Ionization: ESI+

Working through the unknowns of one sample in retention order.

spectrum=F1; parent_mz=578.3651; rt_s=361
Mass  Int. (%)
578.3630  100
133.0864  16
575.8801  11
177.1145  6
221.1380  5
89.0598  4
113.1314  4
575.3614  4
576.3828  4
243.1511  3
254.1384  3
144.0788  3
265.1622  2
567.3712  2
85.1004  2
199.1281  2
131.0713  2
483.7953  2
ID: Low-mass fragments fit 133.0864 C6H13O3+, 89.0598 C4H9O2+, 85.1004 C6H13+. Commonly read as 133.0864 (polyethylene glycol unit), 89.0598 (polyethylene glycol unit), though other structures fit.

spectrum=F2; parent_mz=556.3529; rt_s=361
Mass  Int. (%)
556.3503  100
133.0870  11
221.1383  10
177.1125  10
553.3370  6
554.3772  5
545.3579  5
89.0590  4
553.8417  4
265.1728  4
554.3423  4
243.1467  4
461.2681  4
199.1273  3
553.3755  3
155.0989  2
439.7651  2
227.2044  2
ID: Low-mass fragments fit 89.0590 C4H9O2+. Commonly read as 89.0590 (polyethylene glycol unit), though other structures fit.

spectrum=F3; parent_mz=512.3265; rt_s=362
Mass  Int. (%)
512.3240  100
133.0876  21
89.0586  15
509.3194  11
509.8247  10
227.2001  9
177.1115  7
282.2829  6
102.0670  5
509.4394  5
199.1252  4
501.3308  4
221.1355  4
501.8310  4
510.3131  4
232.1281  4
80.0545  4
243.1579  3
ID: No confident match or formula.

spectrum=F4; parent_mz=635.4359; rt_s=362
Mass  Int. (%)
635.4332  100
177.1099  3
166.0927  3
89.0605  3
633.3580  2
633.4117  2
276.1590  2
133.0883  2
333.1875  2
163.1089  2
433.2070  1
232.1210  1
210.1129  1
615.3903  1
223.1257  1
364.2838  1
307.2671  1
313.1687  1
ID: Tentative composition C31H64NaO11+. This ion alone may not settle the call.

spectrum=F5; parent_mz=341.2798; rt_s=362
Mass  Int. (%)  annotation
131.0813  100  C5H11N2O2+
341.2807  92  C19H37N2O3+ precursor
114.0547  41  C5H8NO2+
132.0850  4
339.2524  4
339.3368  2
113.0665  2
185.0259  2
133.0841  2
85.0980  1
211.1996  1
81.0686  1
159.0083  1
199.0441  1
323.2687  1
339.1769  1
95.0907  1
337.1833  1
ID: Likely formula C19H36N2O3 ([M+H]+, ion C19H37N2O3+). This scan alone may not settle the call. (p = 0.75)

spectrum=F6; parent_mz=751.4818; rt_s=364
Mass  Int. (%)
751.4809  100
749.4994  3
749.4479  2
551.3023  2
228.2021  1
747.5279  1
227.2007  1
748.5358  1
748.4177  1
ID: Tentative composition C36H72NaO14+.

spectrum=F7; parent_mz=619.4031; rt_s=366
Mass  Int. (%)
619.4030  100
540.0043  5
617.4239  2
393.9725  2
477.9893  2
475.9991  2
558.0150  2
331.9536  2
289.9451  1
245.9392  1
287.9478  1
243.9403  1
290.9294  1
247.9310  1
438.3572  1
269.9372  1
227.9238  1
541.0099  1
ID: Tentative composition C30H60NaO11+. This scan alone may not settle the call.

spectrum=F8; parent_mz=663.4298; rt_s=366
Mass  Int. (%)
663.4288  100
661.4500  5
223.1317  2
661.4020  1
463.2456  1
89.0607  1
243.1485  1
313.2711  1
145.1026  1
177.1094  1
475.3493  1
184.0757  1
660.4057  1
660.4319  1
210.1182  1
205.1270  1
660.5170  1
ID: Tentative composition C32H64NaO12+. This ion alone may not settle the call.
